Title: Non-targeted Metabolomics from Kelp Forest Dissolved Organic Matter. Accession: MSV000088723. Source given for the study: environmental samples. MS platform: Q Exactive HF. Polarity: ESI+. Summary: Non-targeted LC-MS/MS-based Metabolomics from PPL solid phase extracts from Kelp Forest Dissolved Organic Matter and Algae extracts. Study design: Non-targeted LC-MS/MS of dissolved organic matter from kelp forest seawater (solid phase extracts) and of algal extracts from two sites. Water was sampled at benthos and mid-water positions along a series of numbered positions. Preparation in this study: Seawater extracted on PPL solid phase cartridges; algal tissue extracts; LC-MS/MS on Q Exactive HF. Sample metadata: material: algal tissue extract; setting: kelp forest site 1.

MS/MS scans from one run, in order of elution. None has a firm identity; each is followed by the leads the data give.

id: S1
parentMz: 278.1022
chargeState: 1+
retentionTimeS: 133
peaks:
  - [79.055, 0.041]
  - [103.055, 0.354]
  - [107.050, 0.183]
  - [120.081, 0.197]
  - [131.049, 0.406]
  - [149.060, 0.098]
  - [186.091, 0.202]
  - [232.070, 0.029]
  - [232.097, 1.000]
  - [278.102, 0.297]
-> C14H16NO5+; most likely C14H15NO5 as [M+H]+. No structure assigned. Class: Carboxylic acids and derivatives. (p = 0.86).
Chance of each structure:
0.17 O=C(O)C1CCC(=O)N1C(Cc1ccccc1)C(=O)O as [M+H]+ (in silico)
0.07 2-[[(1R)-1-carboxy-2-phenylethyl]amino]pentanedioic acid, O=C(O)CCC(NC(Cc1ccccc1)C(=O)O)C(=O)O as [M+H-H2O]+
0.05 O=C(O)C1CC(=O)N(C(Cc2ccccc2)C(=O)O)C1 as [M+H]+
0.04 CC(=CC(=O)O)C(=O)NC(Cc1ccccc1)C(=O)O as [M+H]+
0.67 other
Annotated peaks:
79.055 C6H7+
103.055 C8H7+
107.050 C7H7O+
120.081 C8H10N+
131.049 C9H7O+
149.060 C9H9O2+
186.091 C12H12NO+
232.097 C13H14NO3+
278.102 precursor

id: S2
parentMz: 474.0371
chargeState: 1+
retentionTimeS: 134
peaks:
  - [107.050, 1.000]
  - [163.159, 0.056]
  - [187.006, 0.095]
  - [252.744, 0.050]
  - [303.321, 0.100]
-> Fragments with one fitting formula: 107.050 C7H7O+. Candidate ion formulas, none certain: C22H21BrNO4S+, score 0.08.

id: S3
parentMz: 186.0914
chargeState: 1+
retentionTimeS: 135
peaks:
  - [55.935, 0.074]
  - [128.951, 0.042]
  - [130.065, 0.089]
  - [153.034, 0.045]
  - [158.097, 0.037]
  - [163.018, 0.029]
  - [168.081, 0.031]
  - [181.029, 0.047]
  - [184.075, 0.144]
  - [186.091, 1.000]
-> Losses from the precursor: H2O to 168.081, CO to 158.097. Fragments with one fitting formula: 158.097 C11H12N+, 130.065 C9H8N+. Possible markers: 130.065 (indole methylene).

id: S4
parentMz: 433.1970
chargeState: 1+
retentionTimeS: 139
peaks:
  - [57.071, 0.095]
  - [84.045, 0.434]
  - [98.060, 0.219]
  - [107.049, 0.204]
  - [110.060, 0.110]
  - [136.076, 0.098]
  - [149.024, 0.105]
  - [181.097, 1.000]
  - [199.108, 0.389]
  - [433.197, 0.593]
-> Fragments with one fitting formula: 136.076 C8H10NO+, 110.060 C6H8NO+, 107.049 C7H7O+, 98.060 C5H8NO+, 84.045 C4H6NO+. Possible markers: 84.045 (glutamate or glutamine fragment).

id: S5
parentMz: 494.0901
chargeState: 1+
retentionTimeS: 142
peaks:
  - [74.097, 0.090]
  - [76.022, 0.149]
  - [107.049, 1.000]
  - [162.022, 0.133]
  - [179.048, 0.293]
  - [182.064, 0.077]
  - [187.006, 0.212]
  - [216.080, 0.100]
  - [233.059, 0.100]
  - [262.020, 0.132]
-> Tentative composition C17H24N3O10S2+. (p = 0.54).
Annotated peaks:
74.097 C4H12N+
76.022 C2H6NS+
107.049 C7H7O+
162.022 C5H8NO3S+
182.064 C9H12NOS+
187.006 C7H7O4S+
216.080 C8H14N3O2S+
262.020 C8H8NO9+

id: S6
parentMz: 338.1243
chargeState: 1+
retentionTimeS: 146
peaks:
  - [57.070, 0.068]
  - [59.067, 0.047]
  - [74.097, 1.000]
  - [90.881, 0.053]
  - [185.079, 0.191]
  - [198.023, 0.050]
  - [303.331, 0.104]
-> Tentative composition C16H20NO7+. This ion alone may not settle the call. (p = 0.60).
Annotated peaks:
57.070 C4H9+
74.097 C4H12N+

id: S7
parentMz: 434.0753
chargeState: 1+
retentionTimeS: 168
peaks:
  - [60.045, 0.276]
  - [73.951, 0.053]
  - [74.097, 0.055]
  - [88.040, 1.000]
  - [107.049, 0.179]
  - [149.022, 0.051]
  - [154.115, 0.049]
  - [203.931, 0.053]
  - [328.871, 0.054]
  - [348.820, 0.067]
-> Fragments with one fitting formula: 107.049 C7H7O+, 88.040 C3H6NO2+, 74.097 C4H12N+, 60.045 C2H6NO+.

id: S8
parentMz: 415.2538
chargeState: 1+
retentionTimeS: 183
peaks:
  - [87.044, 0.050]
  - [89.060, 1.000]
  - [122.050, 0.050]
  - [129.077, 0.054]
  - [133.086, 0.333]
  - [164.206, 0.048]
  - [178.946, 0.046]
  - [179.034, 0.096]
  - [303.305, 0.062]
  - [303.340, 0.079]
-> Tentatively Nonaethylene glycol, OCCOCCOCCOCCOCCOCCOCCOCCOCCO (C18H38O10, [M+H]+). Class: Organooxygen compounds. (p = 0.62).
Chance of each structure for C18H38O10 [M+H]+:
0.62 Nonaethylene glycol, OCCOCCOCCOCCOCCOCCOCCOCCOCCO
0.38 other
Annotated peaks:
87.044 C4H7O2+
89.060 C4H9O2+
133.086 C6H13O3+
179.034 C9H7O4+

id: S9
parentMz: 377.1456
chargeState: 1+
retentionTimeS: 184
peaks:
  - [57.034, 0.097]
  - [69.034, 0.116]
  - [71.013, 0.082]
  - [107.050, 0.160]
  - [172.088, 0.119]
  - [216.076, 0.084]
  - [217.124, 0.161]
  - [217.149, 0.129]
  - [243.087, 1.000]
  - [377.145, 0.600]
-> Tentatively Riboflavin, Cc1cc2nc3c(=O)[nH]c(=O)nc-3n(CC(O)C(O)C(O)CO)c2cc1C (C17H20N4O6, [M+H]+). Class: Pteridines and derivatives. (p = 0.57).
Chance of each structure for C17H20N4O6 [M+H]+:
0.57 Riboflavin, Cc1cc2nc3c(=O)[nH]c(=O)nc-3n(CC(O)C(O)C(O)CO)c2cc1C
0.14 Cc1cc2nc3[nH]c(=O)n(CC(O)C(O)C(O)CO)c(=O)c3nc2cc1C
0.09 Cc1cccc2c1nc1c(=O)n(C)c(=O)nc-1n2CC(O)C(O)C(O)CO
0.08 Cc1cc2nc(-c3nnco3)c(=O)n(CC(O)C(O)C(O)CO)c2cc1C
0.12 other
Annotated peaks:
57.034 C3H5O+
69.034 C4H5O+
71.013 C3H3O2+
107.050 C7H7O+
172.088 C10H10N3+
217.124 C14H17O2+
377.145 precursor

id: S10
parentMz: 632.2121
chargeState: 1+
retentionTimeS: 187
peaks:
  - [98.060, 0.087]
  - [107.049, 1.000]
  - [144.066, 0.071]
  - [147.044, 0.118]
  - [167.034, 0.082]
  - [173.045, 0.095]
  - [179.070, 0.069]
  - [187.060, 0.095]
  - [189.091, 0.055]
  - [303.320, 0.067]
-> Fragments with one fitting formula: 173.045 C7H9O5+, 144.066 C6H10NO3+, 107.049 C7H7O+, 98.060 C5H8NO+.

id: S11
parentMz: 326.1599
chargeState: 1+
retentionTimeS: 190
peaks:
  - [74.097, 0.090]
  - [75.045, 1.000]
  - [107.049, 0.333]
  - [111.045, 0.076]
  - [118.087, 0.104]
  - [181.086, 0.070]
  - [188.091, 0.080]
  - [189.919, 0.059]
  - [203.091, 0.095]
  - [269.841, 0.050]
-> Tentative composition C16H24NO6+. (p = 0.71).
Annotated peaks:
74.097 C4H12N+
75.045 C3H7O2+
107.049 C7H7O+
111.045 C6H7O2+
118.087 C5H12NO2+
181.086 C10H13O3+
203.091 C9H15O5+

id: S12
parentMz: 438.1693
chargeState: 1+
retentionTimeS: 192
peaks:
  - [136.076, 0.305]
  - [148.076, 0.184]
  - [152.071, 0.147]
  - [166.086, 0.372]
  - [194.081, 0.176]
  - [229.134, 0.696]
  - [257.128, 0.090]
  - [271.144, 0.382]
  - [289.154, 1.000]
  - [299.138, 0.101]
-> C20H28N3O6S+; most likely C20H27N3O6S as [M+H]+. No structure assigned. This scan alone may not settle the call. (p = 0.81).
Annotated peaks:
136.076 C8H10NO+
148.076 C9H10NO+
152.071 C8H10NO2+
166.086 C9H12NO2+
194.081 C10H12NO3+
229.134 C14H17N2O+
257.128 C15H17N2O2+
271.144 C16H19N2O2+
299.138 C14H21NO6+•

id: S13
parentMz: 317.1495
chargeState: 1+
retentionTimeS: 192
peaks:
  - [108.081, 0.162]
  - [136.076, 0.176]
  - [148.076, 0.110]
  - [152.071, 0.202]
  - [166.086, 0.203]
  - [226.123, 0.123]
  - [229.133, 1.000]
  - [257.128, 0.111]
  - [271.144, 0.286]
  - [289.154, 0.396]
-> C17H21N2O4+; most likely C17H20N2O4 as [M+H]+. No structure assigned. (p = 0.84).
Annotated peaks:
108.081 C7H10N+
136.076 C8H10NO+
148.076 C9H10NO+
152.071 C8H10NO2+
166.086 C9H12NO2+
226.123 C15H16NO+
229.133 C14H17N2O+
271.144 C16H19N2O2+

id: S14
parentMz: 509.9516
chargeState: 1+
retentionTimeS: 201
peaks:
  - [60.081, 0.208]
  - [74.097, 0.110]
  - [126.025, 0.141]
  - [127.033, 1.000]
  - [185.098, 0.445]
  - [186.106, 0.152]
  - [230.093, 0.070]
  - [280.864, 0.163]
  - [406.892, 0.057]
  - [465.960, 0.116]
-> Fragments with one fitting formula: 74.097 C4H12N+, 60.081 C3H10N+.

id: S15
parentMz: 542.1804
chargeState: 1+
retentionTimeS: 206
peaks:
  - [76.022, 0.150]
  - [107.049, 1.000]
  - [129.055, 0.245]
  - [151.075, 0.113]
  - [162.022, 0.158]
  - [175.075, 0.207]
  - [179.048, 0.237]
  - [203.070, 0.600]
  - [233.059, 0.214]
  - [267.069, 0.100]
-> Fragments with one fitting formula: 129.055 C6H9O3+, 107.049 C7H7O+.
